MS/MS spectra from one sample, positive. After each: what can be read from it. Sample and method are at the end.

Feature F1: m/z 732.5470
99.0804 6 C6H11O+
115.0753 15 C6H11O2+
117.0912 100 C6H13O2+
175.1332 41 C9H19O3+
233.1756 14 C12H25O4+
Best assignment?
Likely PPG (12), CC(O)COC(C)COC(C)COC(C)COC(C)COC(C)COC(C)COC(C)COC(C)COC(C)COC(C)COC(C)CO (C36H74O13, [M+NH4]+). Likely class: Organooxygen compounds. RT 9.9 min.
Structure candidates for C36H74O13 [M+NH4]+, most likely first: PPG (12), CC(O)COC(C)COC(C)COC(C)COC(C)COC(C)COC(C)COC(C)COC(C)COC(C)COC(C)COC(C)CO: 0.89; not listed: 0.11

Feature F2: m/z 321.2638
85.1014 20 C6H13+
89.0599 100
107.0707 9 C4H11O3+
119.0857 7 C9H11+
133.0861 31
133.1014 7 C10H13+
191.1438 7
195.1233 18 C8H19O5+
219.1380 9
303.1963 7
Which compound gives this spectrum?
[M+H]+ of C17H36O5; a weak lead is 2-[2-[2-(2-nonoxyethoxy)ethoxy]ethoxy]ethanol, CCCCCCCCCOCCOCCOCCOCCO or something close to it. Likely class: Organooxygen compounds. RT 10.1 min.
Structure candidates for C17H36O5 [M+H]+, most likely first: 2-[2-[2-(2-nonoxyethoxy)ethoxy]ethoxy]ethanol, CCCCCCCCCOCCOCCOCCOCCO: 0.19; not listed: 0.81

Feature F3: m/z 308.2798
83.0858 4 C6H11+
85.1014 45 C6H13+
89.0598 92
107.0704 8 C4H11O3+
133.0860 29
151.0967 100 C6H15O4+
291.2534 35 C16H35O4+
Best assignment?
[M+NH4]+ of C16H34O4; a weak lead is 2-[2-(2-decoxyethoxy)ethoxy]ethanol, CCCCCCCCCCOCCOCCOCCO or something close to it. Likely class: Organooxygen compounds. RT 10.2 min.
Structure candidates for C16H34O4 [M+NH4]+, most likely first: 2-[2-(2-decoxyethoxy)ethoxy]ethanol, CCCCCCCCCCOCCOCCOCCO: 0.56; 2-[2-[2-(8-methylnonoxy)ethoxy]ethoxy]ethanol, CC(C)CCCCCCCOCCOCCOCCO: 0.11; not listed: 0.33

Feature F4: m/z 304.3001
91.0543 47 C7H7+
212.2375 27 C14H30N+
304.3002 100 C21H38N+ (precursor)
Best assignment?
Benzododecinium, CCCCCCCCCCCC[N+](C)(C)Cc1ccccc1 or a close isomer (C21H38N, [M]+). Likely class: Benzene and substituted derivatives. RT 10.1 min.
Structure candidates for C21H38N [M]+, most likely first: Benzododecinium, CCCCCCCCCCCC[N+](C)(C)Cc1ccccc1: 0.97; not listed: 0.03

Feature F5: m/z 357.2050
95.0857 12 C7H11+
109.1015 13 C8H13+
121.1014 15 C9H13+
282.2799 27
297.1851 14 C20H25O2+
311.2006 17 C21H27O2+
313.2151 14
339.1954 17 C22H27O3+
339.2333 12
357.2059 100 C22H29O4+ (precursor)
What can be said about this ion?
Tentative composition C22H29O4+. This scan alone may not settle the call. RT 10.1 min.

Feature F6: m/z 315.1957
81.0701 30 C6H9+
95.0856 28 C7H11+
109.1015 34 C8H13+
239.1432 43 C17H19O+
257.1547 26 C17H21O2+
265.2169 37
279.1741 35 C20H23O+
297.1851 45 C20H25O2+
297.2985 100
315.1953 99 C20H27O3+ (precursor)
Which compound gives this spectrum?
Composition C20H27O3+; not identified further. RT 10.1 min.

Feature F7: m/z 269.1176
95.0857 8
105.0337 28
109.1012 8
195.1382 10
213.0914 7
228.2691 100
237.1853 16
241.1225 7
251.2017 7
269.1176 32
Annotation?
Composition C17H17O3+; not identified further. Much of the strong signal is not assigned to this ion. RT 9.9 min.

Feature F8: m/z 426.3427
85.1014 19 C6H13+
89.0599 100 C4H9O2+
133.0861 45 C6H13O3+
171.1747 4 C11H23O+
177.1123 17 C8H17O4+
215.2010 8 C13H27O2+
259.2289 5
283.1754 13 C12H27O7+
409.3162 18 C21H45O7+
Annotation?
[M+NH4]+ of C21H44O7; best candidate, uncertain: CCCCCCCCCOCCOCCOCCOCCOCCOCCO. Likely class: Organooxygen compounds. RT 10.1 min.
Structure candidates for C21H44O7 [M+NH4]+, most likely first: CCCCCCCCCOCCOCCOCCOCCOCCOCCO: 0.66; not listed: 0.34

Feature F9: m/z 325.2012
95.0857 11 C7H11+
109.1015 10 C8H13+
121.1014 11 C9H13+
153.0550 9 C8H9O3+
209.1174 100 C12H17O3+
237.1122 83 C13H17O4+
251.1433 13
265.1231 26
269.1397 20
307.1306 13
What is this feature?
C18H29O5+; most likely C18H28O5 as [M+H]+. No structure assigned. RT 10.1 min.

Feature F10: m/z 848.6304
99.0804 9 C6H11O+
101.0965 5 C6H13O+
115.0754 18 C6H11O2+
117.0912 100 C6H13O2+
175.1331 34 C9H19O3+
233.1756 13 C12H25O4+
What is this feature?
Likely CC(O)COC(C)COC(C)COC(C)COC(C)COC(C)COC(C)COC(C)COC(C)COC(C)COC(C)COC(C)COC(C)COC(C)CO (C42H86O15, [M+NH4]+). Likely class: Organooxygen compounds. RT 10.3 min.
Structure candidates for C42H86O15 [M+NH4]+, most likely first: CC(O)COC(C)COC(C)COC(C)COC(C)COC(C)COC(C)COC(C)COC(C)COC(C)COC(C)COC(C)COC(C)COC(C)CO: 0.78; not listed: 0.22

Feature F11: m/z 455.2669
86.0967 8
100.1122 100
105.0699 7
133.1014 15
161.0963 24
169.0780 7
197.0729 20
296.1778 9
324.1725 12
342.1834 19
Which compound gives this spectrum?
Fragments with one fitting formula: 133.1014 C10H13+, 105.0699 C8H9+, 100.1122 C6H14N+, 86.0967 C5H12N+. Formula: undetermined. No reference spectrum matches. RT 10.2 min.

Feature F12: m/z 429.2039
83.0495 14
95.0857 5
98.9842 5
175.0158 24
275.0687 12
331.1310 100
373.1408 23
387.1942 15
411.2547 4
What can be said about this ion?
Mass differences fit C2H2O to 387.1942, C4H8 to 373.1408. Ranked ion formulas (unconfirmed): C21H34O7P+ (score 0.81, explains 93%); C26H30NaO4+ (score 0.13, explains 93%). Top candidate: [M+H]+ of C21H33O7P. Under C21H34O7P+: assigned ions: 387.1942 C19H32O6P+, 373.1408 C17H26O7P+, 331.1310 C15H24O6P+, 275.0687 C11H16O6P+, 175.0158 C6H8O4P+, 98.9842 H4O4P+, 95.0857 C7H11+, 83.0495 C5H7O+. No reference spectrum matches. RT 10.2 min.

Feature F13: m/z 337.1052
95.0855 7 C7H11+
107.0856 6 C8H11+
109.1014 6 C8H13+
121.1009 7 C9H13+
123.0804 10 C8H11O+
185.1324 6 C14H17+
209.1147 9
249.1839 6
319.2267 8
337.1051 100 C18H18NaO5+ (precursor)
What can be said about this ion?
Tentative composition C18H18NaO5+. This scan alone may not settle the call. RT 10.0 min.

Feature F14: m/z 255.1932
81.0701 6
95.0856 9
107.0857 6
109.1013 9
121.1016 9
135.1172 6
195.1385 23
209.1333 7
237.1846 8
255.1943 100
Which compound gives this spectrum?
Tentative composition C13H28NaO3+. This ion alone may not settle the call. RT 10.0 min.

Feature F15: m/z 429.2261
95.0858 9 C7H11+
107.0857 11 C8H11+
119.0858 12 C9H11+
121.1016 9 C9H13+
137.0963 9 C9H13O+
159.1173 11 C12H15+
171.1168 11 C13H15+
393.1985 8
411.2561 13
429.2262 100 C25H33O6+ (precursor)
What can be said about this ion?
Tentative composition C25H33O6+. This scan alone may not settle the call. RT 9.8 min.

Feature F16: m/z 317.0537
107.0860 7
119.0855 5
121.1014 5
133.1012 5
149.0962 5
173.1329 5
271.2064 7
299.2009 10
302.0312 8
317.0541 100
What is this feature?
Fragments with one fitting formula: 107.0860 C8H11+. Formula: undetermined. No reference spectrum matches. RT 10.2 min.

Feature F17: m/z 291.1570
107.0856 6 C8H11+
121.0288 6 C7H5O2+
121.1013 8 C9H13+
133.1014 10 C10H13+
147.1171 6 C11H15+
171.1173 6 C13H15+
185.1325 6 C14H17+
245.1912 10
273.1851 19
291.1573 100 C15H24NaO4+ (precursor)
Annotation?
C15H24NaO4+; most likely C15H24O4 as [M+Na]+. No structure assigned. RT 9.8 min.

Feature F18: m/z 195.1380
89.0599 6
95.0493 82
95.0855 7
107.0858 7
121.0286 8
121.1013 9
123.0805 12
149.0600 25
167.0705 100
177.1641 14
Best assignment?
Composition C12H19O2+; not identified further. Much of the strong signal is not assigned to this ion. RT 9.8 min.

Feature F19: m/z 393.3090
95.0856 15 C7H11+
107.0857 13 C8H11+
126.0527 44 C4H9NNaO2+
145.1013 13 C11H13+
149.0236 23
150.0272 15
268.2632 27 C17H34NO+
290.2455 41 C17H33NNaO+
335.3048 51 C19H40N2NaO+
393.3082 100 C21H42N2NaO3+ (precursor)
Annotation?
[M+Na]+ of C21H42N2O3; a weak lead is Myristamidopropyl betaine, CCCCCCCCCCCCCC(=O)NCCC[N+](C)(C)CC(=O)[O-] or something close to it. RT 9.7 min.
Structure candidates for C21H42N2O3 [M+Na]+, most likely first: Myristamidopropyl betaine, CCCCCCCCCCCCCC(=O)NCCC[N+](C)(C)CC(=O)[O-]: 0.61; not listed: 0.39

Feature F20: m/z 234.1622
81.0701 15 C6H9+
83.0857 37 C6H11+
97.1013 28 C7H13+
100.0758 13 C5H10NO+
107.0857 13 C8H11+
121.1013 12 C9H13+
163.1483 38
181.1589 20
198.1855 21 C12H24NO+
234.1624 100 C12H25ClNO+ (precursor)
Annotation?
Tentative composition C12H25ClNO+. RT 9.8 min.

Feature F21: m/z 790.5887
99.0807 6 C6H11O+
101.0961 8 C6H13O+
115.0757 17 C6H11O2+
117.0912 100 C6H13O2+
157.1227 4 C9H17O2+
175.1331 36 C9H19O3+
233.1753 10 C12H25O4+
Annotation?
Likely CC(O)COC(C)COC(C)COC(C)COC(C)COC(C)COC(C)COC(C)COC(C)COC(C)COC(C)COC(C)COC(C)CO (C39H80O14, [M+NH4]+). Likely class: Organooxygen compounds. RT 10.1 min.
Structure candidates for C39H80O14 [M+NH4]+, most likely first: CC(O)COC(C)COC(C)COC(C)COC(C)COC(C)COC(C)COC(C)COC(C)COC(C)COC(C)COC(C)COC(C)CO: 0.76; not listed: 0.24

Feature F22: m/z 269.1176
81.0699 20 C6H9+
95.0492 32 C6H7O+
95.0857 28 C7H11+
98.9841 21
100.9886 24
105.0336 20 C7H5O+
209.0595 28 C14H9O2+
223.1485 22
237.0912 100 C16H13O2+
251.2007 29
Identity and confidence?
C17H17O3+; most likely C17H16O3 as [M+H]+. No structure assigned. RT 10.3 min.

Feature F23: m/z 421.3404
123.1169 4 C9H15+
126.0527 56 C4H9NNaO2+
296.2950 25 C19H38NO+
318.2771 41 C19H37NNaO+
363.3349 56 C21H44N2NaO+
421.3405 100 C23H46N2NaO3+ (precursor)
Best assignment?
[M+Na]+ of C23H46N2O3; probably pendecamaine, CCCCCCCCCCCCCCCC(=O)NCCC[N+](C)(C)CC(=O)[O-] or a near isomer. RT 10.2 min.
Structure candidates for C23H46N2O3 [M+Na]+, most likely first: pendecamaine, CCCCCCCCCCCCCCCC(=O)NCCC[N+](C)(C)CC(=O)[O-]: 0.77; not listed: 0.23

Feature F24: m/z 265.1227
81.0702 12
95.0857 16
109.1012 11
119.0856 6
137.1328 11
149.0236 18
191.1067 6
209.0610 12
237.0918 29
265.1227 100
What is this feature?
Tentative composition C18H17O2+. RT 9.9 min.

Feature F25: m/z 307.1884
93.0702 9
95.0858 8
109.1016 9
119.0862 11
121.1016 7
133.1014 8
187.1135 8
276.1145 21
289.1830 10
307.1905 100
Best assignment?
Fragments with one fitting formula: 121.1016 C9H13+, 109.1016 C8H13+, 95.0858 C7H11+, 93.0702 C7H9+. Formula: undetermined. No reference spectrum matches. RT 10.3 min.

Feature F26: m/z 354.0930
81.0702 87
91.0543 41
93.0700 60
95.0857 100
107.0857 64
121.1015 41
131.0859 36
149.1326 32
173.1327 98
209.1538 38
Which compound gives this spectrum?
Fragments with one fitting formula: 149.1326 C11H17+, 131.0859 C10H11+, 121.1015 C9H13+, 107.0857 C8H11+, 95.0857 C7H11+, 93.0700 C7H9+, 91.0543 C7H7+, 81.0702 C6H9+. Ranked ion formulas (unconfirmed): C17H21ClNO3S+ (score 0.22, explains 89%). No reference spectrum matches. RT 9.7 min.

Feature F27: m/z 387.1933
109.0649 94 C7H9O+
119.0855 43 C9H11+
175.0157 72
183.1169 40 C14H15+
254.2486 48
287.1393 51 C16H19N2O3+
309.1848 39
331.1299 100 C17H19N2O5+
341.2111 81
369.2048 38
Which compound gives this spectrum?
Tentative composition C21H27N2O5+. This scan alone may not settle the call. RT 10.1 min.

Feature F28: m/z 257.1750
81.0701 14 C6H9+
95.0857 20 C7H11+
119.0857 14 C9H11+
133.1014 13 C10H13+
161.1328 57 C12H17+
171.1172 18 C13H15+
179.1433 32 C12H19O+
189.1277 17 C13H17O+
207.1382 13 C13H19O2+
243.1595 100 C13H23O4+
Best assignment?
A weak lead: FA 13:2;O2 methyl ester, C14H24O4, [M+H]+. RT 9.6 min.

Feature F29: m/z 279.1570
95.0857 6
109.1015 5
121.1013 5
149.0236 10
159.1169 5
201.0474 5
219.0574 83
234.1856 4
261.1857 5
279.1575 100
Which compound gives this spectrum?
Tentative composition C14H24NaO4+. RT 9.6 min.

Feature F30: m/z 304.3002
91.0543 46 C7H7+
212.2375 26 C14H30N+
304.3003 100 C21H38N+ (precursor)
Which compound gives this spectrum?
Benzododecinium, CCCCCCCCCCCC[N+](C)(C)Cc1ccccc1 or a close isomer (C21H38N, [M]+). Likely class: Benzene and substituted derivatives. RT 10.2 min.
Structure candidates for C21H38N [M]+, most likely first: Benzododecinium, CCCCCCCCCCCC[N+](C)(C)Cc1ccccc1: 0.97; not listed: 0.03

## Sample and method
Source given for the study: environmental samples
MS platform: Q Exactive
Preparation in this study: Seawater acidified, solid phase extraction on PPL cartridges, eluted with 100% methanol; reverse phase C18 LC-MS on Q Exactive, positive electrospray.
Run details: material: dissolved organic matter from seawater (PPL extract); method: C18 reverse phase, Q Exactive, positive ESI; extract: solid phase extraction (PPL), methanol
Data set: Lab ETNP 2017 and 2018
